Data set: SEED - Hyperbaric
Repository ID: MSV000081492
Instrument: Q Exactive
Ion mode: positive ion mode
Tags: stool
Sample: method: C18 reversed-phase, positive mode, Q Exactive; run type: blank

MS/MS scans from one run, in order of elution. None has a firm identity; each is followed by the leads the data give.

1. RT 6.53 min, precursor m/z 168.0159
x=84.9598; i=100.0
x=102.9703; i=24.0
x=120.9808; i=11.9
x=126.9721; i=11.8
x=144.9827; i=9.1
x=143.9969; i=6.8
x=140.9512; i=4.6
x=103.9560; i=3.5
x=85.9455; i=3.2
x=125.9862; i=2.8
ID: Reads as inorganic or metal-containing ion.

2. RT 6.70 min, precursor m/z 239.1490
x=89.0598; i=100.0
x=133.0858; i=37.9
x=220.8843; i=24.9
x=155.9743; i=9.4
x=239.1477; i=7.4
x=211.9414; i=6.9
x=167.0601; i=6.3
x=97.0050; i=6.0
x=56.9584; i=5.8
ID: [M+H]+ of C10H22O6, probably pentaethylene glycol, OCCOCCOCCOCCOCCO.
Peaks: 89.0598 C4H9O2+ from *CCOCCO; 133.0858 C6H13O3+ from *CCOCCOCCO; 239.1477 C10H23O6+ (precursor)
Chance of each structure for C10H22O6 [M+H]+: pentaethylene glycol, OCCOCCOCCOCCOCCO: 76%; something else: 24%

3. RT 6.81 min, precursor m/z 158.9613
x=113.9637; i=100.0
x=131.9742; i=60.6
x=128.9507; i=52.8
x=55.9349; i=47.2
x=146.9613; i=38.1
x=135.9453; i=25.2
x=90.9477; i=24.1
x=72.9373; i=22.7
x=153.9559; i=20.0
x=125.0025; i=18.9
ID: Reads as inorganic or metal-containing ion.

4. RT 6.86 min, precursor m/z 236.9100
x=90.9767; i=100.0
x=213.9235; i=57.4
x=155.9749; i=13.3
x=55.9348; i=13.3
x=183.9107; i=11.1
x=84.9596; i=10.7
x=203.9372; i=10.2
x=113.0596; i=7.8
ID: Reads as inorganic or metal-containing ion.

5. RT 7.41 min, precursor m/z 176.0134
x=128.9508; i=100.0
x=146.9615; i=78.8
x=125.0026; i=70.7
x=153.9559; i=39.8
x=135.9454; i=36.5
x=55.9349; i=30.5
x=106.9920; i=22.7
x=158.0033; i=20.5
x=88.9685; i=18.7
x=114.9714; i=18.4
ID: Neutral losses: H2O to 158.0033.

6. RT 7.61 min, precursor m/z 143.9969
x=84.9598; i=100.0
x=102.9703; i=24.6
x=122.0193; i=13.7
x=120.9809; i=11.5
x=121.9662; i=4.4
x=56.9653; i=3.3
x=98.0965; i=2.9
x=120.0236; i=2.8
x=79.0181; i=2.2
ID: Reads as inorganic or metal-containing ion.

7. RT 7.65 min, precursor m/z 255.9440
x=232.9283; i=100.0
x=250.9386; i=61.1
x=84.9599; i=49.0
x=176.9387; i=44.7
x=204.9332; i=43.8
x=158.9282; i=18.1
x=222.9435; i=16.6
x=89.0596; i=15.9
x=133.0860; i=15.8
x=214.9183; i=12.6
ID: Reads as inorganic or metal-containing ion.

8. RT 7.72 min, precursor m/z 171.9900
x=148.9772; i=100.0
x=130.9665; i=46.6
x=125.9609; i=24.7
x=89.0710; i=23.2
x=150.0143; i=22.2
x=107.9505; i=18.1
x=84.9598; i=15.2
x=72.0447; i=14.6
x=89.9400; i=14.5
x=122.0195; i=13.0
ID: Probably not a sample metabolite as such: iron adduct ion, FeC2H9N2O2Na+.

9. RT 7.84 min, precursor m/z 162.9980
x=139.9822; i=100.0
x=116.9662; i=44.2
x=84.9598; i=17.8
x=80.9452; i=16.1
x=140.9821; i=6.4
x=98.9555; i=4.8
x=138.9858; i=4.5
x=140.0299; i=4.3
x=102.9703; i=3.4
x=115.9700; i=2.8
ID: Reads as inorganic or metal-containing ion.

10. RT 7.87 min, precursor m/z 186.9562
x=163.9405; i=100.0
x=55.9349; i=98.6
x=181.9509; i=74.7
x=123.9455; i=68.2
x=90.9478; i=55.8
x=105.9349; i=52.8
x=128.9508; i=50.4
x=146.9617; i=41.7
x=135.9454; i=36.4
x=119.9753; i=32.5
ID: Reads as inorganic or metal-containing ion.

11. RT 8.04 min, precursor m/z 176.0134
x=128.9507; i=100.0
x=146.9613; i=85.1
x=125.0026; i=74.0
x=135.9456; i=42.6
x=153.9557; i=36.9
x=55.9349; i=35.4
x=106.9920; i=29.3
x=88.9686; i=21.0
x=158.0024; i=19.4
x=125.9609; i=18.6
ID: Neutral losses: H2O to 158.0024.

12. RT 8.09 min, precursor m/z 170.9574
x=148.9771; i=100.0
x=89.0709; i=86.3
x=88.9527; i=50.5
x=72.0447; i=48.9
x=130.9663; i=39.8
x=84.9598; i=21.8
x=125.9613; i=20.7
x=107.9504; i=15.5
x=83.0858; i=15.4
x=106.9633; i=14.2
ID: No confident match or formula.

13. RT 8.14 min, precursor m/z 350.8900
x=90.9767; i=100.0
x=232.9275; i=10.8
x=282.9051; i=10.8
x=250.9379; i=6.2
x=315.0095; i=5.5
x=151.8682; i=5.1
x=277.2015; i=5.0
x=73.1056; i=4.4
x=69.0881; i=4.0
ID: Reads as inorganic or metal-containing ion.

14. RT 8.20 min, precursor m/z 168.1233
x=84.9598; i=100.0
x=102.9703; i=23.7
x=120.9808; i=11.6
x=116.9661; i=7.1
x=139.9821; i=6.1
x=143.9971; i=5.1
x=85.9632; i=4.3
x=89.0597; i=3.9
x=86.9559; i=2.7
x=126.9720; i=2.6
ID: Likely formula C6H14O4 ([M+NH4]+, ion C6H18NO4+). Much of the strong signal is not assigned to this ion.

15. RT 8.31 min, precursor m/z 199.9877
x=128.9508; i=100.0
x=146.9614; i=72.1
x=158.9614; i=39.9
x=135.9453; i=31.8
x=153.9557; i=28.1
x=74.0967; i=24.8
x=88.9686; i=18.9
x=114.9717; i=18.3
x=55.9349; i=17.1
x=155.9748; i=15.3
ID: Reads as inorganic or metal-containing ion.

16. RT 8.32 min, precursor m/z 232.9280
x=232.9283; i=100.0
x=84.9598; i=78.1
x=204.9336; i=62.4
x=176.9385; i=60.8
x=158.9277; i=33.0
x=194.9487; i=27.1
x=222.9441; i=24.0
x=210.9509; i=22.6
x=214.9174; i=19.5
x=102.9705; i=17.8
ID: Reads as inorganic or metal-containing ion.

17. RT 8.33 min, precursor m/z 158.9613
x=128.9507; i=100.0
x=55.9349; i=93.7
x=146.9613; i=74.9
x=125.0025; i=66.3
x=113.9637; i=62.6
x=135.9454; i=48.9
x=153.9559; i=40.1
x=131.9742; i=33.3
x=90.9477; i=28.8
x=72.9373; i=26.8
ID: Reads as inorganic or metal-containing ion.

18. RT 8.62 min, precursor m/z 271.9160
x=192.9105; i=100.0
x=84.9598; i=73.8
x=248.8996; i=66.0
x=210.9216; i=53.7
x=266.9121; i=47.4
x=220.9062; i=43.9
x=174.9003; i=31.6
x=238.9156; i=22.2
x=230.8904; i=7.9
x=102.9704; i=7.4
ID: Reads as inorganic or metal-containing ion.

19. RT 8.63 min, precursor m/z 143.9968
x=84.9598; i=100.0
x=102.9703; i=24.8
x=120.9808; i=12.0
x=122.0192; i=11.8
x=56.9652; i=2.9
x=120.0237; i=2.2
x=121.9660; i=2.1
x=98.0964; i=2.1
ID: Reads as inorganic or metal-containing ion.

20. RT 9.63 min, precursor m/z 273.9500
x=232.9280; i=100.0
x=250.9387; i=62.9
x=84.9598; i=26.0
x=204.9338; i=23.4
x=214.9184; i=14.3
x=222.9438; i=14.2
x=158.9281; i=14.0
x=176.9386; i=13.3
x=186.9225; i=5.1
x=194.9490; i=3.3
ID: Reads as inorganic or metal-containing ion.

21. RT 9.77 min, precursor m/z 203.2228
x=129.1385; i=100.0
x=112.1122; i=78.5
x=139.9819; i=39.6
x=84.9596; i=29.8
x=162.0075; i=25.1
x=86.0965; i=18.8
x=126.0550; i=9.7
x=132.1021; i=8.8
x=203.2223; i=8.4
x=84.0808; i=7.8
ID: [M+H]+ of C10H26N4; best candidate, uncertain: Spermine, NCCCNCCCCNCCCN. Much of the strong signal is not assigned to this ion.

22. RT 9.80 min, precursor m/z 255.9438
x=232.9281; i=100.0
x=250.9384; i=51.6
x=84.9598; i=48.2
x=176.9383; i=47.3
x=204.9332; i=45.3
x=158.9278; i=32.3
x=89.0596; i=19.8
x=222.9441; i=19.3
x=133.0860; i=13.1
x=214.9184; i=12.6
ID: Reads as inorganic or metal-containing ion.

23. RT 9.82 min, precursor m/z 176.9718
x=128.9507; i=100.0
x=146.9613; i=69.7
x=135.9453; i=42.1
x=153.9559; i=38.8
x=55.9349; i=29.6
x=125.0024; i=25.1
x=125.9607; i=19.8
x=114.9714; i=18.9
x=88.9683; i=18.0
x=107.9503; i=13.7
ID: Reads as inorganic or metal-containing ion.

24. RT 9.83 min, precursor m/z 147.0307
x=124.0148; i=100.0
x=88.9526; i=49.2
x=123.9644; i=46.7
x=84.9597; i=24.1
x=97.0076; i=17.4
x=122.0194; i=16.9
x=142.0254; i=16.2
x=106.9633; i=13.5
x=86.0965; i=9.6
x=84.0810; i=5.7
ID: No confident match or formula.

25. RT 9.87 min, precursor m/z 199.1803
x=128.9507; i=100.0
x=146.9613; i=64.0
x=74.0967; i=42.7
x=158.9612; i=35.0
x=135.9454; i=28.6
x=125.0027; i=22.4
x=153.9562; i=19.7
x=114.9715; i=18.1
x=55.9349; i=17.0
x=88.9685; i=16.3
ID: Tentative composition C11H23N2O+. The call may need more than this one scan. Much of the strong signal is not assigned to this ion.

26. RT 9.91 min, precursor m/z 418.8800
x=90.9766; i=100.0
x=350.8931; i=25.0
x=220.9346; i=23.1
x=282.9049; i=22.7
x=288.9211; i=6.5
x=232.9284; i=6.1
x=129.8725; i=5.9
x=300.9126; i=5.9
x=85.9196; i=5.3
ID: Reads as inorganic or metal-containing ion.

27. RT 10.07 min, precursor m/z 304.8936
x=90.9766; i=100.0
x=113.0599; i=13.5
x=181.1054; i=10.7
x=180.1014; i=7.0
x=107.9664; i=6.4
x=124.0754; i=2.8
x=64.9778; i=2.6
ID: Reads as inorganic or metal-containing ion.

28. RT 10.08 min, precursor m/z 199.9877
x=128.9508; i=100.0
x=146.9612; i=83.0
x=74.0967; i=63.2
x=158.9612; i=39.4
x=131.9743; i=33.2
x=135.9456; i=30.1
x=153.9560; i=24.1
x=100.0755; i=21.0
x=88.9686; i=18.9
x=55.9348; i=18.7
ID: Reads as inorganic or metal-containing ion.

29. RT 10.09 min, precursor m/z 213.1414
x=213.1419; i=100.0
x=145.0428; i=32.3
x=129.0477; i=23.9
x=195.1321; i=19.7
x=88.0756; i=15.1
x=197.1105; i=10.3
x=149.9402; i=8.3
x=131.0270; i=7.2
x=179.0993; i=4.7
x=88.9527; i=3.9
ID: Neutral losses: H2O to 195.1321.

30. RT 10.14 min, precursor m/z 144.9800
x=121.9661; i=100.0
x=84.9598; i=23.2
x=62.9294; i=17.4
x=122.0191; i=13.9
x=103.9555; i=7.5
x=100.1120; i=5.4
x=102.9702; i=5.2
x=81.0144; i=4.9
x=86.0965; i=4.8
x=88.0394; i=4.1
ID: Reads as inorganic or metal-containing ion.
